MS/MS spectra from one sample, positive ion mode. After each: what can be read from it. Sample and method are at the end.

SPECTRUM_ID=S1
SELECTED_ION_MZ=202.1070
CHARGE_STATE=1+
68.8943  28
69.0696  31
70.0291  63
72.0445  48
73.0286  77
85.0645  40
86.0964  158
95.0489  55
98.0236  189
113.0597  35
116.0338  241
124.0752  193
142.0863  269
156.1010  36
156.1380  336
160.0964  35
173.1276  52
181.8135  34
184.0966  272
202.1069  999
[M+H-H2O]+ of C9H17NO5, probably pantothenic acid, CC(C)(CO)C(O)C(=O)NCCC(=O)O. (p = 0.88). Observed at 34 s.
Peak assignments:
- 69.0696 C5H9+ loss of C4H7NO4
- 70.0291 C3H4NO+ loss of C6H12O3
- 72.0445 C3H6NO+ loss of C6H10O3
- 73.0286 C3H5O2+ loss of C6H11NO2
- 85.0645 C5H9O+ loss of C4H7NO3
- 86.0964 C5H12N+ loss of C4H4O4
- 95.0489 C6H7O+ loss of C3H9NO3
- 98.0236 C4H4NO2+ loss of C5H12O2
- 113.0597 C6H9O2+ loss of C3H7NO2
- 116.0338 C4H6NO3+ from *C(=O)NCCC(=O)O
- 124.0752 C7H10NO+ loss of C2H6O3
- 142.0863 C7H12NO2+ loss of C2H4O2
- 156.1010 C8H14NO2+ loss of CH2O2
- 160.0964 C7H14NO3+ loss of C2H2O
- 184.0966 C9H14NO3+ loss of H2O
- 202.1069 C9H16NO4+ (precursor)
Ranked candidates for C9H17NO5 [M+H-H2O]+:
- 0.88 pantothenic acid, CC(C)(CO)C(O)C(=O)NCCC(=O)O
- 0.12 none of these

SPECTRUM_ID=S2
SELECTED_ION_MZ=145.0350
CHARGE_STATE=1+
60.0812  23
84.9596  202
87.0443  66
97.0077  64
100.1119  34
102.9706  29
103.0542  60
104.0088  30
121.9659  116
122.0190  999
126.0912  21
Not annotated. Observed at 35 s.

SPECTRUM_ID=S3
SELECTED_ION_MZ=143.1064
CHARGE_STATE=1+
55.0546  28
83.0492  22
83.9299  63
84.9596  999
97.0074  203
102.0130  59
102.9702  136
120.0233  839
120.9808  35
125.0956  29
The ion is C8H15O2+. A better scan would help confirm this. Much of the strong signal is not assigned to this ion. Observed at 45 s.

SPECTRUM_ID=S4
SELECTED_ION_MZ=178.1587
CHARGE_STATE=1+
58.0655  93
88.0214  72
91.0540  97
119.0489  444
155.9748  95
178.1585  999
Best ion formula, uncertain: C12H20N+. Observed at 90 s.

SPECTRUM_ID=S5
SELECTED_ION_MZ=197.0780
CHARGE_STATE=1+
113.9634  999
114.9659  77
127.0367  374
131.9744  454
Best ion formula, uncertain: C8H14NaO4+. A better scan would help confirm this. Much of the strong signal is not assigned to this ion. Observed at 128 s.

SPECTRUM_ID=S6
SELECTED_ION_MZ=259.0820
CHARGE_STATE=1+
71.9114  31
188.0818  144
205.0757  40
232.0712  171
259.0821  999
C12H11N4O3+; most likely C12H10N4O3 as [M+H]+. No structure assigned. (p = 0.77). Observed at 141 s.
Peak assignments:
- 188.0818 C10H10N3O+ loss of C2HNO2
- 232.0712 C11H10N3O3+ loss of HCN
- 259.0821 C12H11N4O3+ (precursor)
Ranked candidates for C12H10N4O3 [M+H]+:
- 0.09 Cc1cc2[nH]c3nc(=O)[nH]c(=O)c-3nc2c(O)c1C (in silico)
- 0.08 Cn1c2nc3ccccc3[n+](=O)c-2c([O-])n(C)c1=O
- 0.05 8-methoxy-7-methyl-1H-benzo[g]pteridine-2,4-dione, COc1cc2nc3[nH]c(=O)[nH]c(=O)c3nc2cc1C
- 0.04 9-hydroxy-7,8-dimethyl-1H-benzo[g]pteridine-2,4-dione, Cc1cc2nc3c(=O)[nH]c(=O)nc-3[nH]c2c(O)c1C (in silico)
- 0.74 none of these

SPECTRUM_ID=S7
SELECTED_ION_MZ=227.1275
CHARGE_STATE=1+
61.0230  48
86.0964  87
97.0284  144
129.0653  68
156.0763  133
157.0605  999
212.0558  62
Best ion formula, uncertain: C12H19O4+. Another ion of the same compound would help confirm this. Much of the strong signal is not assigned to this ion. Observed at 161 s.

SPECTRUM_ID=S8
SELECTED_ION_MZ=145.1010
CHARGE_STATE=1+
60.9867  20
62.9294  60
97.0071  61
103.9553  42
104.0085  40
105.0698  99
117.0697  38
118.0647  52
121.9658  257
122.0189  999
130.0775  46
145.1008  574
Best ion formula, uncertain: C11H13+. Possibly formed in the source. Much of the strong signal is not assigned to this ion. Observed at 178 s.

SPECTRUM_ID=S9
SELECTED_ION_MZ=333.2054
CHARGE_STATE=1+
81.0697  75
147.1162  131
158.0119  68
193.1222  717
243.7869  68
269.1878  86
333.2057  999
Tentatively Marrubiin, CC1CC2OC(=O)C3(C)CCCC(C)(C23)C1(O)CCc1ccoc1 or a related isomer (C20H28O4, [M+H]+). (p = 0.52). Observed at 193 s.
Peak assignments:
- 81.0697 C6H9+
- 147.1162 C11H15+ loss of C9H14O4
- 193.1222 C12H17O2+ loss of C8H12O2
- 333.2057 C20H29O4+ (precursor)
Ranked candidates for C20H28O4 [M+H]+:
- 0.47 Marrubiin, CC1CC2OC(=O)C3(C)CCCC(C)(C23)C1(O)CCc1ccoc1
- 0.23 CC1CCC2C3(C)CCCC2(OC3=O)C1(C)CCC1=CC(=O)OC1
- 0.04 CC(=CC1CC(C)=CC(=O)O1)CCCC(C)C1=CC(=O)C(C)(C)O1
- 0.26 none of these

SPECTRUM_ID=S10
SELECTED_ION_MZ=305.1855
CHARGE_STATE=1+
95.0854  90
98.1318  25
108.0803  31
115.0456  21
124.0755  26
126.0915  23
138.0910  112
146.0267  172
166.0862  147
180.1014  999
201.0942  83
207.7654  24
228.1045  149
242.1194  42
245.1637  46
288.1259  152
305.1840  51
The ion is C17H25N2O3+. A better scan would help confirm this. (p = 0.96). Observed at 197 s.
Peak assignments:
- 95.0854 C7H11+
- 138.0910 C8H12NO+ loss of C9H13NO2
- 166.0862 C9H12NO2+ loss of C8H13NO
- 180.1014 C10H14NO2+ loss of C7H11NO
- 245.1637 C15H21N2O+ loss of C2H4O2
- 305.1840 C17H25N2O3+ (precursor)

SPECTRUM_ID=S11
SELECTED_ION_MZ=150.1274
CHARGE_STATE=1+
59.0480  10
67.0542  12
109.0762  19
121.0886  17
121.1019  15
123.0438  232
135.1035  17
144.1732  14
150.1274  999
Best ion formula, uncertain: C10H16N+. Observed at 245 s.

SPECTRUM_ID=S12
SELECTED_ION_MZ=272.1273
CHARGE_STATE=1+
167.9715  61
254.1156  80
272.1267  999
The ion is C16H18NO3+. A better scan would help confirm this. Observed at 269 s.

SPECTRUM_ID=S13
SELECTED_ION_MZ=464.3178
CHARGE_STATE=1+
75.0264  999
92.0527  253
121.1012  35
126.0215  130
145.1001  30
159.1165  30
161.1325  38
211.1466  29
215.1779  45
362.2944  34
C27H46NO3S+; most likely C27H45NO3S as [M+H]+. No structure assigned. (p = 0.81). Observed at 281 s.
Peak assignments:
- 75.0264 C3H7S+
- 92.0527 C3H10NS+
- 126.0215 C2H8NO3S+
Ranked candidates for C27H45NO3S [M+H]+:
- 0.17 CSCCNC(=O)CCC(C)C1CCC2C3C(=O)CC4CC(O)CCC4(C)C3CCC12C (in silico)
- 0.83 none of these

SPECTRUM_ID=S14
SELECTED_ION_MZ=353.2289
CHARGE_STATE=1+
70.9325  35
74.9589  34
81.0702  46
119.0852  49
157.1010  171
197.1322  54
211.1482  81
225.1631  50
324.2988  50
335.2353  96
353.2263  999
Low-mass fragments fit 157.1010 C12H13+, 119.0852 C9H11+, 81.0702 C6H9+. Observed at 291 s.

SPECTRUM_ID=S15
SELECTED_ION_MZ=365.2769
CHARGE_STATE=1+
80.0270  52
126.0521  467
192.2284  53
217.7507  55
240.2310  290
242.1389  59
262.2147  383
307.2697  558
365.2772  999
The ion is C19H38N2NaO3+. Observed at 296 s.

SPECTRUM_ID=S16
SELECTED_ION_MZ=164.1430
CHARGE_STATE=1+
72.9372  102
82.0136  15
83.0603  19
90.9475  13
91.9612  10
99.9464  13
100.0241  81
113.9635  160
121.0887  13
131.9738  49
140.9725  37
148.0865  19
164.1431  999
The ion is C11H18N+. A better scan would help confirm this. Observed at 300 s.

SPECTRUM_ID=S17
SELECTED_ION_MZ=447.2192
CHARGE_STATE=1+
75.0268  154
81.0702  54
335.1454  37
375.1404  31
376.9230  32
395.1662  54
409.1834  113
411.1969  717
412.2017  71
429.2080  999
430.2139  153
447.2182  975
Mass differences fit H2O to 429.2080. Candidate ion formulas, none certain: C19H36NaO10+, score 0.62; C25H35O5S+, score 0.32. If right, neutral C19H36O10, [M+Na]+. If C19H36NaO10+: assigned ions: 429.2080 C19H34NaO9+, 81.0702 C6H9+. Observed at 308 s.

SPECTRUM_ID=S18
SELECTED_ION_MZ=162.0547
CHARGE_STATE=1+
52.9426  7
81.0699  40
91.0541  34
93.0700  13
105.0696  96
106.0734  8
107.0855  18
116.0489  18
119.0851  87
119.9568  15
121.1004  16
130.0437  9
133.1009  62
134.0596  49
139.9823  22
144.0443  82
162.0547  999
C9H8NO2+; most likely C9H7NO2 as [M+H]+. No structure assigned. Observed at 313 s.

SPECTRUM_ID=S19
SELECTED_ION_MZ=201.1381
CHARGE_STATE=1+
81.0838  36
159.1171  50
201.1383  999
C13H17N2+; most likely C13H16N2 as [M+H]+. No structure assigned. A better scan would help confirm this. (p = 0.76). Observed at 340 s.
Peak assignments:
- 159.1171 C12H15+ loss of CH2N2
- 201.1383 C13H17N2+ (precursor)
Ranked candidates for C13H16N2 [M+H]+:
- 0.09 tetrahydrozoline, c1ccc2c(c1)CCCC2C1=NCCN1
- 0.03 Pethidine intermediate A, CN1CCC(C#N)(c2ccccc2)CC1
- 0.88 none of these

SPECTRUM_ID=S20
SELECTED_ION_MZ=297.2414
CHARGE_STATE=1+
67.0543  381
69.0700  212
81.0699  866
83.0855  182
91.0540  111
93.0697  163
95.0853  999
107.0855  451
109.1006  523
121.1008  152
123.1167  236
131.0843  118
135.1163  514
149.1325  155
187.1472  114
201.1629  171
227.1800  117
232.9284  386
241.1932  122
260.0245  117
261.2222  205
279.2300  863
A weak lead: FA 18:1;O2, C18H34O4, [M+H-H2O]+. (p = 0.52). Observed at 344 s.
Peak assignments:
- 67.0543 C5H7+
- 69.0700 C5H9+
- 81.0699 C6H9+
- 83.0855 C6H11+
- 91.0540 C7H7+
- 93.0697 C7H9+
- 95.0853 C7H11+
- 107.0855 C8H11+ loss of C10H22O3
- 109.1006 C8H13+ loss of C10H20O3
- 121.1008 C9H13+ loss of C9H20O3
- 123.1167 C9H15+ loss of C9H18O3
- 131.0843 C10H11+ loss of C8H22O3
- 135.1163 C10H15+ loss of C8H18O3
- 149.1325 C11H17+ loss of C7H16O3
- 201.1629 C15H21+ loss of C3H12O3

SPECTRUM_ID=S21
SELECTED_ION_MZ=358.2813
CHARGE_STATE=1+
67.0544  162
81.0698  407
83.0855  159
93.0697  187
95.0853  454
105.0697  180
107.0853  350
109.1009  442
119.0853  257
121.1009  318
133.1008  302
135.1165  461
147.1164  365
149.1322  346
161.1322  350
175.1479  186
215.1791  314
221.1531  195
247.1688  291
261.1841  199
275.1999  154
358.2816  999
Low-mass fragments fit 161.1322 C12H17+, 149.1322 C11H17+, 147.1164 C11H15+, 135.1165 C10H15+, 133.1008 C10H13+, 121.1009 C9H13+, 119.0853 C9H11+, 109.1009 C8H13+, 107.0853 C8H11+, 105.0697 C8H9+, 95.0853 C7H11+, 93.0697 C7H9+, 83.0855 C6H11+, 81.0698 C6H9+, 67.0544 C5H7+. Observed at 347 s.

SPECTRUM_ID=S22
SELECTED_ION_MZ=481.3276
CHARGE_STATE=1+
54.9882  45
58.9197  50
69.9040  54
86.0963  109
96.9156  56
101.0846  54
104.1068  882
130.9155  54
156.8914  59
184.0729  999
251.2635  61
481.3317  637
Low-mass fragments fit 104.1068 C5H14NO+, 86.0963 C5H12N+. Possible markers: 104.1068 (choline). Observed at 356 s.

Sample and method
Sample origin: Rattus
Acquired on: Q Exactive
Preparation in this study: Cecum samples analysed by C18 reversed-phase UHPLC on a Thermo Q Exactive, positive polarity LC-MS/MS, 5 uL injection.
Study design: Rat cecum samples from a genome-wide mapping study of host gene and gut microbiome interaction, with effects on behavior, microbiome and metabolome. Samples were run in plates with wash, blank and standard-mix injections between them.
Material: cecum
Method: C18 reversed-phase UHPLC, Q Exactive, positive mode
Title: SEED - Rat Cecum
